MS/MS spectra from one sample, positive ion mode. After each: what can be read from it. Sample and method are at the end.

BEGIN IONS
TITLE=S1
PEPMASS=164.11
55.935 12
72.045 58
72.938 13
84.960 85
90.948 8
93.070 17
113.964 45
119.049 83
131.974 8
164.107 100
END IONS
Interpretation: No formula scored well. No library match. It comes off at 2.7 min.

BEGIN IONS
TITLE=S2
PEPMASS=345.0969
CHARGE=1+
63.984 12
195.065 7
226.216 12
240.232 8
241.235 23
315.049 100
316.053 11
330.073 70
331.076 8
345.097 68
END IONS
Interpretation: No formula scored well. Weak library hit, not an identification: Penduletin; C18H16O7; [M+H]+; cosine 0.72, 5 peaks. It comes off at 4.1 min.

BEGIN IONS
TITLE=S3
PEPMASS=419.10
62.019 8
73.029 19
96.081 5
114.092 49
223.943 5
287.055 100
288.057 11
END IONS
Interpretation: By mass alone: 114.092 C6H12NO+, 73.029 C3H5O2+. No formula scored well. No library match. It comes off at 2.3 min.

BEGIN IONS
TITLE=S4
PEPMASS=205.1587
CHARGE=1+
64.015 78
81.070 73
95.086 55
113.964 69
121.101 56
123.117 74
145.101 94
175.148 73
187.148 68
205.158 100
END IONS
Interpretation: By mass alone: 145.101 C11H13+, 123.117 C9H15+, 95.086 C7H11+, 81.070 C6H9+. No formula scored well. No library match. It comes off at 4.6 min.

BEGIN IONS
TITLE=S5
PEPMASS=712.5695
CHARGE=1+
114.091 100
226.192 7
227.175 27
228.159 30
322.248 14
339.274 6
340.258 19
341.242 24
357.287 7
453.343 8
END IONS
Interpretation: By mass alone: 114.091 C6H12NO+. No formula scored well. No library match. It comes off at 2.6 min.

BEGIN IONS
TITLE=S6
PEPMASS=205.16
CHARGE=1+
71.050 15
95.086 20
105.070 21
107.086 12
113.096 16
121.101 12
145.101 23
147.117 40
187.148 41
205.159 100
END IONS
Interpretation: By mass alone: 147.117 C11H15+, 145.101 C11H13+, 113.096 C7H13O+, 107.086 C8H11+, 105.070 C8H9+, 95.086 C7H11+, 71.050 C4H7O+. No formula scored well. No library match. It comes off at 3.9 min.

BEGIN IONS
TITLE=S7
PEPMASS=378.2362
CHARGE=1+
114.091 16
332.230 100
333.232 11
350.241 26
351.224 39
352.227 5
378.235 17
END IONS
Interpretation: By mass alone: 114.091 C6H12NO+. No formula scored well. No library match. It comes off at 2.6 min.

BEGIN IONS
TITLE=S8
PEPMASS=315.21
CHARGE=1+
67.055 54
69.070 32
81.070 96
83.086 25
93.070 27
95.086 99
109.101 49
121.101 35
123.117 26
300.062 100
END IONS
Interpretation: By mass alone: 123.117 C9H15+, 109.101 C8H13+, 95.086 C7H11+, 93.070 C7H9+, 83.086 C6H11+, 81.070 C6H9+, 69.070 C5H9+, 67.055 C5H7+. No formula scored well. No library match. It comes off at 4.5 min.

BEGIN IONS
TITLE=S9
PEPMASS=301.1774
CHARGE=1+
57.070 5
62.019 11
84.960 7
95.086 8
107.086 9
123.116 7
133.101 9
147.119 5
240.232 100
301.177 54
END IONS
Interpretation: By mass alone: 107.086 C8H11+, 95.086 C7H11+, 57.070 C4H9+. No formula scored well. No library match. It comes off at 4.4 min.

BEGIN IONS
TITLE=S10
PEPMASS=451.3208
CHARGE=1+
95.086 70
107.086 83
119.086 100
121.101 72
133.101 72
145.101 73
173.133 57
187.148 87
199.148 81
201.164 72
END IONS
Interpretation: By mass alone: 173.133 C13H17+, 145.101 C11H13+, 119.086 C9H11+, 107.086 C8H11+, 95.086 C7H11+. No formula scored well. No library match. It comes off at 3.7 min.

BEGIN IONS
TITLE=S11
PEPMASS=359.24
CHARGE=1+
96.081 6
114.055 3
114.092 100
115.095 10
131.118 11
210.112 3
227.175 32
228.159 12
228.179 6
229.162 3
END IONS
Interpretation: By mass alone: 131.118 C6H15N2O+, 114.092 C6H12NO+, 96.081 C6H10N+. No formula scored well. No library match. It comes off at 1.4 min.

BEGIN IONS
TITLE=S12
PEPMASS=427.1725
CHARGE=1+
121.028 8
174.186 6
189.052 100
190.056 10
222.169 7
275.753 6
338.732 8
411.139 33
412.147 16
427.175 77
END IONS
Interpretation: By mass alone: 174.186 C10H24NO+, 121.028 C7H5O2+. No formula scored well. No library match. It comes off at 3.3 min.

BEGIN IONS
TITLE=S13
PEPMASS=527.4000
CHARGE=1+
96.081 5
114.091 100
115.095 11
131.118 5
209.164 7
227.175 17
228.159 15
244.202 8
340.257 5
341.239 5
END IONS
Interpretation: Tentative composition C27H52N5O5+. What was isolated is the M+1 isotope of that ion. It comes off at 2.0 min.

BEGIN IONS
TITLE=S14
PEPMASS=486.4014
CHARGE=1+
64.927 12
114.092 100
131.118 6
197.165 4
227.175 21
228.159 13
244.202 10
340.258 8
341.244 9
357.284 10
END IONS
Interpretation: By mass alone: 131.118 C6H15N2O+, 114.092 C6H12NO+. No formula scored well. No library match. It comes off at 2.4 min.

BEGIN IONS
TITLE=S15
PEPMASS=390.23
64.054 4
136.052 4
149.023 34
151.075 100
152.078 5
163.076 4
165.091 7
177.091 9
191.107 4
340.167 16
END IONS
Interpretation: No formula scored well. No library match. It comes off at 4.5 min.

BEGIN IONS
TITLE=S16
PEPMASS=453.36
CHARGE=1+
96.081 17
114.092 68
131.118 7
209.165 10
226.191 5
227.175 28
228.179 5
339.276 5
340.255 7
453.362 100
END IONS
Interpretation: By mass alone: 131.118 C6H15N2O+, 114.092 C6H12NO+, 96.081 C6H10N+. No formula scored well. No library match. It comes off at 1.7 min.

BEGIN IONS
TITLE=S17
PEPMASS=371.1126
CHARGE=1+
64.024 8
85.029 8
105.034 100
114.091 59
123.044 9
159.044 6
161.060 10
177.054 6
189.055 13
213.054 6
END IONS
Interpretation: By mass alone: 123.044 C7H7O2+, 114.091 C6H12NO+, 85.029 C4H5O2+. No formula scored well. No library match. It comes off at 2.4 min.

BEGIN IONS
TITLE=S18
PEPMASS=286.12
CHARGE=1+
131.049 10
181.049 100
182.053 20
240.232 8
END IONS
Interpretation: No formula scored well. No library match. It comes off at 4.3 min.

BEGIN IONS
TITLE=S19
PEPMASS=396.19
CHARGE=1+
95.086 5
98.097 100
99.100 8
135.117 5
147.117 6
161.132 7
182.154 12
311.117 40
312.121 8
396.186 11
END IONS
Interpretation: By mass alone: 161.132 C12H17+, 147.117 C11H15+, 98.097 C6H12N+, 95.086 C7H11+. No formula scored well. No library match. It comes off at 4.5 min.

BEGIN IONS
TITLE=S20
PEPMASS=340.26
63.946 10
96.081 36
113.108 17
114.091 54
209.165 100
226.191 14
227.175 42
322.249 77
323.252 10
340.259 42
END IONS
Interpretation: By mass alone: 114.091 C6H12NO+, 113.108 C6H13N2+, 96.081 C6H10N+. No formula scored well. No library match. It comes off at 1.6 min.

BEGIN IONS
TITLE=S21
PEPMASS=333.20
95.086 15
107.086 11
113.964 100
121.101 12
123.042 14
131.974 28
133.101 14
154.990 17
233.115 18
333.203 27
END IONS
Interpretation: By mass alone: 107.086 C8H11+, 95.086 C7H11+. No formula scored well. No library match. It comes off at 4.6 min.

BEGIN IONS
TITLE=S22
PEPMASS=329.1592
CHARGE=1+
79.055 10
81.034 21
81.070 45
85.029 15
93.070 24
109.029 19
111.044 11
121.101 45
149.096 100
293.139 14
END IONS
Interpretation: By mass alone: 149.096 C10H13O+, 111.044 C6H7O2+, 109.029 C6H5O2+, 93.070 C7H9+, 85.029 C4H5O2+, 81.070 C6H9+, 81.034 C5H5O+, 79.055 C6H7+. No formula scored well. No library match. It comes off at 2.9 min.

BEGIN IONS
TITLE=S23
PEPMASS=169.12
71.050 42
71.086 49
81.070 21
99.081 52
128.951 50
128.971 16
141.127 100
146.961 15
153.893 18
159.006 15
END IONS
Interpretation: By mass alone: 99.081 C6H11O+, 71.086 C5H11+. No formula scored well. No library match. It comes off at 3.1 min.

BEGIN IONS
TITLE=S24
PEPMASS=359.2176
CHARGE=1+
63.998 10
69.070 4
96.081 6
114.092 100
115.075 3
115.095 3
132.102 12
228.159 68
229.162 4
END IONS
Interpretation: By mass alone: 132.102 C6H14NO2+, 114.092 C6H12NO+, 96.081 C6H10N+. No formula scored well. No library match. It comes off at 1.7 min.

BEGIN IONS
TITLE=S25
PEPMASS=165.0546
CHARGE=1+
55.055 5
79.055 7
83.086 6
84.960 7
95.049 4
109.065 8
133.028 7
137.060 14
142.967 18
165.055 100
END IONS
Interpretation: By mass alone: 109.065 C7H9O+, 95.049 C6H7O+, 79.055 C6H7+. No formula scored well. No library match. It comes off at 1.6 min.

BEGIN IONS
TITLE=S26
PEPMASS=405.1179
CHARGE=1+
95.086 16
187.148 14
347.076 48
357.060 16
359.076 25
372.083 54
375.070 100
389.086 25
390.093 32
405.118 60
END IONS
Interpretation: By mass alone: 95.086 C7H11+. No formula scored well. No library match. It comes off at 4.3 min.

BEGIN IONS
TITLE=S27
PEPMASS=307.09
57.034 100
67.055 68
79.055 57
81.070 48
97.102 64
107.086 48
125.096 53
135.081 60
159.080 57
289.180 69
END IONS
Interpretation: By mass alone: 125.096 C8H13O+, 107.086 C8H11+, 97.102 C7H13+, 81.070 C6H9+, 79.055 C6H7+. No formula scored well. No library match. It comes off at 4.3 min.

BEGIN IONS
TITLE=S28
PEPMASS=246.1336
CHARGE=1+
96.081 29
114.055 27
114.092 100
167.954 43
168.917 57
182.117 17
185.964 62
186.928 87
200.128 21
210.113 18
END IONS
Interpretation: By mass alone: 114.092 C6H12NO+, 114.055 C5H8NO2+, 96.081 C6H10N+. No formula scored well. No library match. It comes off at 1.4 min.

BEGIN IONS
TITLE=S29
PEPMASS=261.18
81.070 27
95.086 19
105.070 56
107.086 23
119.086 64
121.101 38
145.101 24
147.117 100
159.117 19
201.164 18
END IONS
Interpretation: By mass alone: 95.086 C7H11+, 81.070 C6H9+. No formula scored well. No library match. It comes off at 4.4 min.

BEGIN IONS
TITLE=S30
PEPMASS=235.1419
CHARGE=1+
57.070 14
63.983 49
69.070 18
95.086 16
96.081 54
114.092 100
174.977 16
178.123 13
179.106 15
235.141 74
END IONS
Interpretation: By mass alone: 114.092 C6H12NO+, 96.081 C6H10N+, 95.086 C7H11+, 69.070 C5H9+, 57.070 C4H9+. No formula scored well. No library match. It comes off at 1.6 min.

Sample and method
Organism or sample type: Euphorbiaceae
Mass spectrometer: Q-Exactive Plus
Preparation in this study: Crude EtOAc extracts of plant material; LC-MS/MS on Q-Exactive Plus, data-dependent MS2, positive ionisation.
Method: Q-Exactive Plus, ddMS2, positive mode
Material: plant crude extract
Extract: ethyl acetate
Setting: New Caledonia
Data set: New Caledonian Euphorbiaceae part2
MassIVE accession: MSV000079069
